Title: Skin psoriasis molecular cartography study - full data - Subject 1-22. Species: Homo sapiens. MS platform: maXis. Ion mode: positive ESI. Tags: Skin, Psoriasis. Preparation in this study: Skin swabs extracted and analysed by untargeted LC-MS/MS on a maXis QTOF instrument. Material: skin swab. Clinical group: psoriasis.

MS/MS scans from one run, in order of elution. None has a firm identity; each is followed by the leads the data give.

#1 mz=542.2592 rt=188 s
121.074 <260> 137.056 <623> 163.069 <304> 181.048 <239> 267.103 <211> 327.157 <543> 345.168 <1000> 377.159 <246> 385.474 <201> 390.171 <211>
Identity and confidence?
Best ion formula, uncertain: C26H40NO11+.

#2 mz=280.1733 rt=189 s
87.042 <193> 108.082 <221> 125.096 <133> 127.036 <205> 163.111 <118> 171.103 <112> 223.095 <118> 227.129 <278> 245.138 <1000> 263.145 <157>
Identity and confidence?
Ion formula C12H26NO6+; adduct and structure open. This scan alone may not settle the call. (p = 0.90).
Peak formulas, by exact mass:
  245.138: C12H21O5+ (loss of H2O + NH3)
  227.129: C12H19O4+ (loss of 2 H2O + NH3)
  163.111: C11H15O+
  125.096: C8H13O+

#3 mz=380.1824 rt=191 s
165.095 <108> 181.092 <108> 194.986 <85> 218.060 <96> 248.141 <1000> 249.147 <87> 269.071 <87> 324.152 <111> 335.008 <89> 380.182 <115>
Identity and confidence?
C18H26N3O6+; most likely C18H25N3O6 as [M+H]+. No structure assigned. This scan alone may not settle the call. (p = 0.84).
Candidates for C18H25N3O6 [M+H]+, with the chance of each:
  CCCCCC(=O)Cc1cnc2ccn(C3OC(CO)C(O)C3O)c(=O)n12, p=0.35
  something else, p=0.65
Peak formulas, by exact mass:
  380.182: C18H26N3O6+ (precursor)
  218.060: C15H8NO+

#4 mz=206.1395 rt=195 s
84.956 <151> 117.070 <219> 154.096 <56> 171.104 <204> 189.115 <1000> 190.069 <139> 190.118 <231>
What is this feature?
Best ion formula, uncertain: C9H20NO4+. This scan alone may not settle the call.

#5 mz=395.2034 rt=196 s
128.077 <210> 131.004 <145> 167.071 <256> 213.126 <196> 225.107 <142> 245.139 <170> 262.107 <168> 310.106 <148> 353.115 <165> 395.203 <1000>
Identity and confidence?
Ion formula C19H32NaO7+; adduct and structure open. Another ion of the same compound would help confirm this.

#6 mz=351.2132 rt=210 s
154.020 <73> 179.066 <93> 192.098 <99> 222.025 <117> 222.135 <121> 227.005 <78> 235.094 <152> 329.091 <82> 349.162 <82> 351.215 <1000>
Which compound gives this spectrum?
Best ion formula, uncertain: C20H31O5+. This scan alone may not settle the call.

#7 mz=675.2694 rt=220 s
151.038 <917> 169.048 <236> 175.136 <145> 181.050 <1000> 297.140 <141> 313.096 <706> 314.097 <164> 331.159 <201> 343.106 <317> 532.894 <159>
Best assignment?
Best ion formula, uncertain: C34H43O14+. This scan alone may not settle the call.

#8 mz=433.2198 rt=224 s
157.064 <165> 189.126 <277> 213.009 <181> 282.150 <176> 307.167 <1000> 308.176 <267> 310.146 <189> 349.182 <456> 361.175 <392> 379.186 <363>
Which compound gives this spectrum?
Ion formula C24H33O7+; adduct and structure open. This scan alone may not settle the call.

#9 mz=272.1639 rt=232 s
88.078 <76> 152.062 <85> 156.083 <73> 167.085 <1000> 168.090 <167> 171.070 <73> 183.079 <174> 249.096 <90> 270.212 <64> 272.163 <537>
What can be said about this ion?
Ion formula C17H22NO2+; adduct and structure open. Likely class: Benzene and substituted derivatives. This scan alone may not settle the call. (p = 0.96).
Peak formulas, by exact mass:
  272.163: C17H22NO2+ (precursor)
  183.079: C13H11O+ (loss of C4H11NO)
  167.085: C13H11+

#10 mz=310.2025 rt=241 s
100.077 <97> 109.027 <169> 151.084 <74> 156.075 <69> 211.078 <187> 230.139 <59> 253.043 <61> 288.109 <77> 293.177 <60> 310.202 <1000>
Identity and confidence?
Best ion formula, uncertain: C17H28NO4+. This scan alone may not settle the call.

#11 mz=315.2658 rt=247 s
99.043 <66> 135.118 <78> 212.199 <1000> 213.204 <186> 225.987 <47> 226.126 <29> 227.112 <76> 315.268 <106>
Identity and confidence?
[M+H]+ of C17H34N2O3; best candidate, uncertain: 2-[3-(decanoylamino)propyl-dimethylazaniumyl]acetate, CCCCCCCCCC(=O)NCCC[N+](C)(C)CC(=O)[O-]. (p = 0.51).
Candidates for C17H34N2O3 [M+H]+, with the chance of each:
  2-[3-(decanoylamino)propyl-dimethylazaniumyl]acetate, CCCCCCCCCC(=O)NCCC[N+](C)(C)CC(=O)[O-], p=0.51
  something else, p=0.49
Peak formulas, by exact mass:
  212.199: C13H26NO+
  135.118: C10H15+
  99.043: C5H7O2+

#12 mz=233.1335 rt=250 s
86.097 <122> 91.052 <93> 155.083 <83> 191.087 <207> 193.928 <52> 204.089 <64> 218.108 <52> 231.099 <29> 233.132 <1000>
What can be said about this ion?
Neutral losses: C3H6 to 191.087. Low-mass fragments fit 86.097 C5H12N+. Often a marker: 86.097 (leucine or isoleucine immonium); isomers are possible.

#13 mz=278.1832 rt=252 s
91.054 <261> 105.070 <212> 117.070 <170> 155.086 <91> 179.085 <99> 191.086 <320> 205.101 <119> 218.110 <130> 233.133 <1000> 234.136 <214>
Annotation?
No confident match or formula.

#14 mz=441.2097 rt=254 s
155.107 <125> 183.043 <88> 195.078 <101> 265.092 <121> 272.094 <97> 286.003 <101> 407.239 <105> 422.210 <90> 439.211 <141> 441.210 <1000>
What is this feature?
Best ion formula, uncertain: C20H34NaO9+. Another ion of the same compound would help confirm this.

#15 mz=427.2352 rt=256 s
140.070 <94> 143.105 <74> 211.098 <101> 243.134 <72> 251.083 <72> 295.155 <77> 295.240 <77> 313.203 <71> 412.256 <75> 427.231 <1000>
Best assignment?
No confident match or formula.

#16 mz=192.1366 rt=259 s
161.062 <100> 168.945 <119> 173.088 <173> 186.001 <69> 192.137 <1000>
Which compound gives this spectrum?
Best ion formula, uncertain: C12H18NO+. This scan alone may not settle the call.

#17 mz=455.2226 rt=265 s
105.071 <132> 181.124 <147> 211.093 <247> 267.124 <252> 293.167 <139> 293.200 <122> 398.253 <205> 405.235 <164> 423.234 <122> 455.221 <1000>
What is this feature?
Best ion formula, uncertain: C21H36NaO9+. Another ion of the same compound would help confirm this.

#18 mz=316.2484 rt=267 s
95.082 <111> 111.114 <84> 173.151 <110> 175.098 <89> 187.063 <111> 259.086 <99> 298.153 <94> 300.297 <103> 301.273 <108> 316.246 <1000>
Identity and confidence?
Best ion formula, uncertain: C17H34NO4+. This scan alone may not settle the call.

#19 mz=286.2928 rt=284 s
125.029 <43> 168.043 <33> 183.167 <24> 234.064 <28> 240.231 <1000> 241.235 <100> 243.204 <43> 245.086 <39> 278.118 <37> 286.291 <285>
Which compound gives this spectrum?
Best ion formula, uncertain: C17H37N2O+. What was isolated is the M+1 isotope of that ion. (p = 0.55)

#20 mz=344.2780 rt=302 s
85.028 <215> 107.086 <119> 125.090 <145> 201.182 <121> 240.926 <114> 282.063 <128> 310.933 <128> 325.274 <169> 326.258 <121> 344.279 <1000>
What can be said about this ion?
Best ion formula, uncertain: C19H38NO4+. This scan alone may not settle the call.

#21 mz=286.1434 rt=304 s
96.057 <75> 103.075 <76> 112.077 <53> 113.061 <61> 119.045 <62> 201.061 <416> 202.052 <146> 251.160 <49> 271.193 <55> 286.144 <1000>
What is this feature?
Ion formula C17H20NO3+; adduct and structure open. This scan alone may not settle the call.

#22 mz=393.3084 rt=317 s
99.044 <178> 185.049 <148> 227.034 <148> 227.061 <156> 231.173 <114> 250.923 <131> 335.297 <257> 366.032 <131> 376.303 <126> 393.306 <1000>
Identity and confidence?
Best ion formula, uncertain: C21H42N2NaO3+. This scan alone may not settle the call.

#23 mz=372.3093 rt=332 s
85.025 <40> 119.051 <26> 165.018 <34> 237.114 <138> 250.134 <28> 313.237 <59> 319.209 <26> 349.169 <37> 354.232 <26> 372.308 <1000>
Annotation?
Best ion formula, uncertain: C21H42NO4+. This scan alone may not settle the call.

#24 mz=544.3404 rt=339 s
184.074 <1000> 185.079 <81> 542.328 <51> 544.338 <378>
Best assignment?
Tentatively the lipid LPC 20:4 (C28H50NO7P, [M+H]+). (p = 0.51).
Peak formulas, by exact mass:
  544.338: C28H51NO7P+ (precursor)
  184.074: C5H15NO4P+

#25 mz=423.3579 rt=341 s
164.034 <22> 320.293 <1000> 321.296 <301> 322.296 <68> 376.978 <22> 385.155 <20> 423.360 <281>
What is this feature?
Best ion formula, uncertain: C25H47N2O3+. This scan alone may not settle the call. (p = 0.72).
Candidates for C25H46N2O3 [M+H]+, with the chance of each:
  CCCCCC=CCC=CCCCCCCCC(=O)NCCC[N+](C)(C)CC(=O)[O-], p=0.28
  something else, p=0.72
Peak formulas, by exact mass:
  423.360: C25H47N2O3+ (precursor)
  320.293: C21H38NO+

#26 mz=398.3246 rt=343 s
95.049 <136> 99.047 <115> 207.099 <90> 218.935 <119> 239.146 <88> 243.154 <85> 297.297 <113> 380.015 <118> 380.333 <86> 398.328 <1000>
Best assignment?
No annotation.

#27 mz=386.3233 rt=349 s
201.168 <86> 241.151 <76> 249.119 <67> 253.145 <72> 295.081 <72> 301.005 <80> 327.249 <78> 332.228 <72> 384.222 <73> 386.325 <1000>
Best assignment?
Best ion formula, uncertain: C22H44NO4+. This scan alone may not settle the call.

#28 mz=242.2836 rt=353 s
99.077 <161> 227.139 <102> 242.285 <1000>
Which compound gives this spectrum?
Best ion formula, uncertain: C16H36N+. This scan alone may not settle the call.

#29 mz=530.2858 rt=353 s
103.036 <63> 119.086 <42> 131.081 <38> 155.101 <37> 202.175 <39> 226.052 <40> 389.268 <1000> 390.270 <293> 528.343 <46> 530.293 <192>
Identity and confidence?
Best ion formula, uncertain: C26H45NO8P+. This scan alone may not settle the call. (p = 0.77).
Peak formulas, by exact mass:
  530.293: C26H45NO8P+ (precursor)
  389.268: C24H37O4+
  119.086: C9H11+

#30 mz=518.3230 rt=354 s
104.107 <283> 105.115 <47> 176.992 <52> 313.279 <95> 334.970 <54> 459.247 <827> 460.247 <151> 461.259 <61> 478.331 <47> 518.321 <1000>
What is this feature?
Likely the lipid LPC 16:0 (C24H50NO7P, [M+Na]+). This scan alone may not settle the call. (p = 0.70).
Peak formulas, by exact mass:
  518.321: C24H50NNaO7P+ (precursor)
  478.331: C24H49NO6P+ (loss of HNaO)
  459.247: C21H41NaO7P+ (loss of C3H9N)
  176.992: C3H7NaO5P+
  104.107: C5H14NO+

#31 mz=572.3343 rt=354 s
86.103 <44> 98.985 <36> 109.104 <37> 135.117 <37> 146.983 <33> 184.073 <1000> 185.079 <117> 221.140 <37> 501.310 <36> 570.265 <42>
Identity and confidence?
C29H51NO8P+; most likely C29H50NO8P as [M+H]+. No structure assigned. This scan alone may not settle the call. (p = 0.74).
Peak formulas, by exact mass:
  185.079: C9H13O4+
  184.073: C5H15NO4P+

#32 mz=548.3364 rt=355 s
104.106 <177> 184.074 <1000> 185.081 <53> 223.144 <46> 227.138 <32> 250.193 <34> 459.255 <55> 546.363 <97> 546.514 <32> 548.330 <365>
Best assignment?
Best ion formula, uncertain: C27H51NO8P+.
Peak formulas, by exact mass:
  548.330: C27H51NO8P+ (precursor)
  185.081: C9H13O4+
  184.074: C5H15NO4P+
  104.106: C5H14NO+

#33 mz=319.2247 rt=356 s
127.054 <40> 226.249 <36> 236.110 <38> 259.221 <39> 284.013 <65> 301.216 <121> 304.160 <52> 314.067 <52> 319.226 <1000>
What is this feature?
Best ion formula, uncertain: C20H31O3+. This scan alone may not settle the call.

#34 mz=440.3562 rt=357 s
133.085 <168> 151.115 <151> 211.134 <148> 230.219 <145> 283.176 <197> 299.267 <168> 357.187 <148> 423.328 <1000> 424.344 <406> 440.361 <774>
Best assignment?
Ion formula C22H50NO7+; adduct and structure open. This scan alone may not settle the call.
